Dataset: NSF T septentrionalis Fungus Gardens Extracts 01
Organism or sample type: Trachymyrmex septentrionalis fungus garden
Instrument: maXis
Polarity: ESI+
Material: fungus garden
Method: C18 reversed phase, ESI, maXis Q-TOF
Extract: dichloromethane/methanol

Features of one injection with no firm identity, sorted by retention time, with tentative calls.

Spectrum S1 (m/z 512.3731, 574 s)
(178.0869, 83) [C10H12NO2+]; (228.1009, 64) [C14H14NO2+]; (270.1097, 103); (282.1138, 62); (284.1263, 114); (420.3235, 81); (421.3303, 70) [C26H45O4+]; (448.3222, 63) [C30H42NO2+]; (451.3403, 69); (452.3522, 897) [C30H46NO2+]; (453.3551, 245); (462.3343, 61) [C31H44NO2+]; (463.3448, 75); (480.3466, 465) [C31H46NO3+]; (481.3514, 169); (494.3606, 311) [C32H48NO3+]; (495.3679, 127) [C32H49NO3+•]; (512.3726, 1000) [C32H50NO4+ (precursor)]
What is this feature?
Best ion formula, uncertain: C32H50NO4+.

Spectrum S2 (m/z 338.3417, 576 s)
(167.9974, 18); (200.1962, 16); (256.2635, 792) [C16H34NO+]; (257.2648, 51); (338.3412, 1000) [C22H44NO+ (precursor)]
Best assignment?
Tentatively N-cyclohexylhexadecanamide, CCCCCCCCCCCCCCCC(=O)NC1CCCCC1 or a related isomer (C22H43NO, [M+H]+). This scan alone may not settle the call.
Candidates for C22H43NO [M+H]+, with the chance of each: N-cyclohexylhexadecanamide, CCCCCCCCCCCCCCCC(=O)NC1CCCCC1 (0.67) | none of these (0.33)

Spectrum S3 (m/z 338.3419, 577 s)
(167.9899, 29); (170.9928, 25); (256.2639, 1000) [C16H34NO+]; (257.2653, 178); (258.2691, 42); (274.9403, 21); (276.8881, 26); (338.3425, 758) [C22H44NO+ (precursor)]
What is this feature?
Tentatively N-cyclohexylhexadecanamide, CCCCCCCCCCCCCCCC(=O)NC1CCCCC1 or a related isomer (C22H43NO, [M+H]+). This scan alone may not settle the call.
Candidates for C22H43NO [M+H]+, with the chance of each: N-cyclohexylhexadecanamide, CCCCCCCCCCCCCCCC(=O)NC1CCCCC1 (0.67) | none of these (0.33)

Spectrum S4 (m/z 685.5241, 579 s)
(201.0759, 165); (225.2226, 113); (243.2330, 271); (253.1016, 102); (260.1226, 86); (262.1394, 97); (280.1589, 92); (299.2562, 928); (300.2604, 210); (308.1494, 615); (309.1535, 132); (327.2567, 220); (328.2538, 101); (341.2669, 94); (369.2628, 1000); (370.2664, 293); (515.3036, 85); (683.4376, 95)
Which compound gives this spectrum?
Best ion formula, uncertain: C39H73O9+.

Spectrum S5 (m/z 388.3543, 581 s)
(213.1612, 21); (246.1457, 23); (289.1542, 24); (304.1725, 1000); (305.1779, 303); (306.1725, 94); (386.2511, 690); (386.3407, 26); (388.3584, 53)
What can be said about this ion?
Composition C24H47NNaO+; not identified further. This ion alone may not settle the call. Some main peaks are unassigned, so the spectrum may be mixed.

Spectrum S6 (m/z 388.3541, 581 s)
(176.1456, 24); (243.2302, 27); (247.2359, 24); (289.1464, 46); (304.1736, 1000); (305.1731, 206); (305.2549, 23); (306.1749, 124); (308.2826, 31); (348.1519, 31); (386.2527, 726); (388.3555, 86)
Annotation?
Composition C24H47NNaO+; not identified further. This ion alone may not settle the call. Some main peaks are unassigned, so the spectrum may be mixed.

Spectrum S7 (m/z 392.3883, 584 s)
(182.1581, 13); (191.1782, 22); (195.1739, 14) [C13H23O+]; (198.1841, 16); (212.2000, 17) [C13H26NO+]; (223.2058, 12) [C15H27O+]; (226.2145, 21); (254.2487, 25) [C16H32NO+]; (266.2468, 12) [C17H32NO+]; (268.3001, 20) [C18H38N+]; (275.2720, 57) [C20H35+]; (276.2724, 16); (293.2820, 67); (294.2847, 19); (310.3106, 162) [C20H40NO+]; (311.3145, 25); (322.3058, 12); (392.3887, 1000)
Which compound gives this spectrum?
C26H50NO+; most likely C26H49NO as [M+H]+. No structure assigned. This scan alone may not settle the call.
Candidates for C26H49NO [M+H]+, with the chance of each: N-octyloctadeca-9,12-dienamide, CCCCCC=CCC=CCCCCCCCC(=O)NCCCCCCCC (0.13) | none of these (0.87)

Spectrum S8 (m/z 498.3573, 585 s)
(190.0882, 54); (226.0878, 47); (227.0932, 37); (239.0917, 30); (240.1032, 127); (252.1003, 197); (266.1164, 30); (284.1302, 28); (406.3125, 51); (434.3046, 1000) [C29H40NO2+]; (435.3099, 284); (436.3146, 48); (438.3332, 36); (466.3268, 25); (468.3454, 25); (480.3444, 127) [C31H46NO3+]; (481.3566, 34); (498.3561, 168) [C31H48NO4+ (precursor)]
Best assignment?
Best ion formula, uncertain: C31H48NO4+.

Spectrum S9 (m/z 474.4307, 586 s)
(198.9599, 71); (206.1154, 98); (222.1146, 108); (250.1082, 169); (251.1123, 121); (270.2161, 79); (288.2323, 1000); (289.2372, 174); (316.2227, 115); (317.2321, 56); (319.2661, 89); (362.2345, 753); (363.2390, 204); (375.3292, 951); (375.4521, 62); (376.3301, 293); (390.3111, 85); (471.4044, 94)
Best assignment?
Best ion formula, uncertain: C31H56NO2+.

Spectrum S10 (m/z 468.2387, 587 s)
(174.1036, 42); (175.0119, 50); (175.1136, 60); (189.1268, 1000) [C13H17O+]; (190.1301, 208); (231.1722, 44); (270.1120, 108) [C16H16NO3+]; (300.0530, 149); (301.1552, 54); (301.2543, 40); (356.1161, 130); (357.1144, 47); (358.1195, 39); (412.1760, 832) [C23H26NO6+]; (413.1771, 306); (414.1698, 98); (466.4368, 80); (468.2355, 58) [C27H34NO6+ (precursor)]
Best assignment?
Best ion formula, uncertain: C27H34NO6+. This scan alone may not settle the call.

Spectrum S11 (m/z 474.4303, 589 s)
(167.9969, 37); (251.0433, 41); (253.0383, 21); (291.0971, 23); (309.1060, 27); (310.3108, 1000) [C20H40NO+]; (311.3191, 27); (348.1813, 74); (348.2862, 26); (365.1579, 26); (375.2690, 23); (375.3254, 419) [C25H43O2+]; (376.1775, 124); (376.3305, 137); (377.1921, 39); (377.3258, 31); (389.3258, 22); (471.3961, 61)
Identity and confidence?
Best ion formula, uncertain: C31H56NO2+.

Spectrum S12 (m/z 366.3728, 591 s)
(284.2945, 1000) [C18H38NO+]; (285.2985, 184); (286.3014, 23); (366.3727, 169) [C24H48NO+ (precursor)]
Identity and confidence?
Tentatively N-cyclohexyloctadecanamide, CCCCCCCCCCCCCCCCCC(=O)NC1CCCCC1 or a related isomer (C24H47NO, [M+H]+).
Candidates for C24H47NO [M+H]+, with the chance of each: N-cyclohexyloctadecanamide, CCCCCCCCCCCCCCCCCC(=O)NC1CCCCC1 (0.66) | none of these (0.34)

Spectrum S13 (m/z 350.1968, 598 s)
(167.9940, 1000) [C7H6NS2+]; (168.9958, 362); (169.0197, 23); (169.9880, 149); (270.2802, 43); (277.0922, 43); (332.1076, 36); (348.1755, 28); (350.1998, 338) [C20H32NS2+ (precursor)]
What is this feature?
Composition C20H32NS2+; not identified further. This scan alone may not settle the call.
Candidates for C20H31NS2 [M+H]+, with the chance of each: 2-(2-pentyloctylsulfanyl)-1,3-benzothiazole, CCCCCCC(CCCCC)CSc1nc2ccccc2s1 (0.14) | none of these (0.86)

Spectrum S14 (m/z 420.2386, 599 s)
(167.9933, 1000) [C7H6NS2+]; (168.0944, 100); (168.9944, 74); (169.9887, 187); (171.1208, 83) [C10H19S+]; (182.0051, 79); (187.1447, 78); (201.1577, 75); (222.1238, 77); (240.1062, 79); (241.1606, 74); (275.2734, 76) [C20H35+]; (306.1747, 77); (355.1397, 84); (404.2493, 89); (418.3117, 86); (418.3953, 93); (420.2375, 719) [C24H38NOS2+ (precursor)]
Best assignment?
Best ion formula, uncertain: C24H38NOS2+. This scan alone may not settle the call.
Candidates for C24H37NOS2 [M+H]+, with the chance of each: CCCCCCCCCCCCCCCCC(=O)Sc1nc2ccccc2s1 (in silico) (0.13) | none of these (0.87)

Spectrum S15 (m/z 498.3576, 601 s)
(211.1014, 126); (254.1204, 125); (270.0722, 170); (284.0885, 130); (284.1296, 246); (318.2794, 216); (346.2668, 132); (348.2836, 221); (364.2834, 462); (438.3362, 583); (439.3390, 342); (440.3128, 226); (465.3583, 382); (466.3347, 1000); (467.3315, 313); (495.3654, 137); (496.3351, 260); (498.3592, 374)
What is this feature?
C31H48NO4+; most likely C31H47NO4 as [M+H]+. No structure assigned.

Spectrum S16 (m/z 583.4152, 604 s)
(173.1313, 1000) [C13H17+]; (174.1378, 244); (185.1319, 336) [C14H17+]; (187.0860, 74); (196.1193, 81); (212.2379, 83); (215.1466, 91); (255.2166, 288); (259.1703, 281) [C17H23O2+]; (270.1295, 312); (299.3204, 87); (311.3078, 80); (362.3401, 81); (379.3052, 76); (416.2625, 73); (417.2103, 106); (485.4615, 72); (514.3034, 76)
Best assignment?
Best ion formula, uncertain: C40H55O3+. This scan alone may not settle the call.
Candidates, with the chance of each: violaxanthin, CC(C=CC=C(C)C=CC12OC1(C)CC(O)CC2(C)C)=CC=CC=C(C)C=CC=C(C)C=CC12OC1(C)CC(O)CC2(C)C as [M+H-H2O]+ (0.22) | fritschiellaxanthin, CC(C=CC=C(C)C=CC1=C(C)C(=O)C(O)CC1(C)C)=CC=CC=C(C)C=CC=C(C)C=CC1C(C)=CC(O)CC1(C)C as [M+H]+ (0.04) | Flexixanthin, CC(C=CC=C(C)C=CC=C(C)C=CCC(C)(C)O)=CC=CC=C(C)C=CC=C(C)C=CC1=C(C)C(=O)C(O)CC1(C)C as [M+H]+ (0.03) | none of these (0.71)

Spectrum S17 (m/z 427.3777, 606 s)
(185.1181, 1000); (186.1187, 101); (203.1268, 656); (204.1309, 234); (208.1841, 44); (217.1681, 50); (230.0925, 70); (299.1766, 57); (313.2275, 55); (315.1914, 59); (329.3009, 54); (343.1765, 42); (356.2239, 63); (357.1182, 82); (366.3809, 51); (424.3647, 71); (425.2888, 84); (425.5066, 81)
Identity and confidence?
C26H51O4+; most likely C26H50O4 as [M+H]+. No structure assigned.

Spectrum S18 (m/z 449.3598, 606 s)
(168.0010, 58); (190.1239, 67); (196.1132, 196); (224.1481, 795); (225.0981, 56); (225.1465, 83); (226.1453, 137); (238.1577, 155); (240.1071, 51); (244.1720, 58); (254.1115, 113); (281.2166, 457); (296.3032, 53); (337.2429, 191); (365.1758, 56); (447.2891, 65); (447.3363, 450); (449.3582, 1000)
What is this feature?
Best ion formula, uncertain: C26H50NaO4+. This ion alone may not settle the call. Some main peaks are unassigned, so the spectrum may be mixed.

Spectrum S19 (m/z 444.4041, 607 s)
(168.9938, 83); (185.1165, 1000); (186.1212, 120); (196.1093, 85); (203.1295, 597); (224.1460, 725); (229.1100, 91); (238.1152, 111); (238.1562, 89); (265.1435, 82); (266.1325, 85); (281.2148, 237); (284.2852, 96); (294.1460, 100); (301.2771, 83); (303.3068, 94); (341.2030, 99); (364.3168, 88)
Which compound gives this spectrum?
Best ion formula, uncertain: C26H54NO4+.

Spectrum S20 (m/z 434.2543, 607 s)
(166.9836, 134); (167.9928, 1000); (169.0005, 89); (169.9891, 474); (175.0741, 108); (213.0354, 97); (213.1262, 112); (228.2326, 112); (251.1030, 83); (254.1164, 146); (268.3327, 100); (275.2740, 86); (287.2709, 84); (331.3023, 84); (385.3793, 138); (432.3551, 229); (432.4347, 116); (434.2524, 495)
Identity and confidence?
Best ion formula, uncertain: C24H36NO6+. This scan alone may not settle the call.

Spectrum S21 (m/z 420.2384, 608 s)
(167.9942, 1000) [C7H6NS2+]; (168.0956, 24); (168.9975, 75); (169.9905, 87); (199.1485, 49) [C15H19+]; (207.0756, 29); (255.2146, 23); (256.2292, 35); (275.2737, 26); (289.2871, 33); (336.3235, 42); (340.3522, 22); (344.2433, 29); (350.3422, 28); (417.3882, 44); (418.4001, 25); (418.4416, 21); (420.2372, 793) [C24H38NOS2+ (precursor)]
What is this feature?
Best ion formula, uncertain: C24H38NOS2+.
Candidates for C24H37NOS2 [M+H]+, with the chance of each: CCCCCCCCCCCCCCCCC(=O)Sc1nc2ccccc2s1 (in silico) (0.20) | none of these (0.80)

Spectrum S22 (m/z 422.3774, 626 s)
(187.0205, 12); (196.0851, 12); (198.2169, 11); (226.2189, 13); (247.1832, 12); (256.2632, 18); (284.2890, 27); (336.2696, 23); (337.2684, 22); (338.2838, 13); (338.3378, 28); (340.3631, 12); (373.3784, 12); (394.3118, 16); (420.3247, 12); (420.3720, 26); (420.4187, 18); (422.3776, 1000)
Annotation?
Best ion formula, uncertain: C30H48N+. This scan alone may not settle the call.

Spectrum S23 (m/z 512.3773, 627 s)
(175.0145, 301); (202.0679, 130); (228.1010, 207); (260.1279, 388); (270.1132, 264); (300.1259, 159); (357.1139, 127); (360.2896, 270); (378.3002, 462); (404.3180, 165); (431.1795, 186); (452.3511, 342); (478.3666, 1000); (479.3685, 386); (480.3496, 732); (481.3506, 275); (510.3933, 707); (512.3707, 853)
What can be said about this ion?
Precursor loses CH4O to 480.3496.

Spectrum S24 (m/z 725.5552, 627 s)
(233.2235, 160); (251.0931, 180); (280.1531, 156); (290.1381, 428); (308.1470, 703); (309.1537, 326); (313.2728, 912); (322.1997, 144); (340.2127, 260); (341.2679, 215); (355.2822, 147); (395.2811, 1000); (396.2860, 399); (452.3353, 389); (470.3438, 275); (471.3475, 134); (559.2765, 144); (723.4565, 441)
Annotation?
Tentative formulas, best first: C39H79N2NaO6P+ 0.26.

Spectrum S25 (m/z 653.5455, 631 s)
(190.1239, 57); (191.1275, 28); (192.1382, 228) [C12H18NO+]; (193.1403, 47); (218.1180, 77) [C13H16NO2+]; (236.1302, 116) [C16H16N2+•]; (237.1322, 43); (238.1412, 32); (246.1055, 24); (262.1059, 63) [C14H16NO4+]; (264.1216, 1000) [C14H18NO4+]; (265.1252, 215); (266.1275, 28); (282.1333, 250) [C14H20NO5+]; (544.3594, 24)
What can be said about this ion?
Best ion formula, uncertain: C38H73N2O6+. This ion alone may not settle the call.
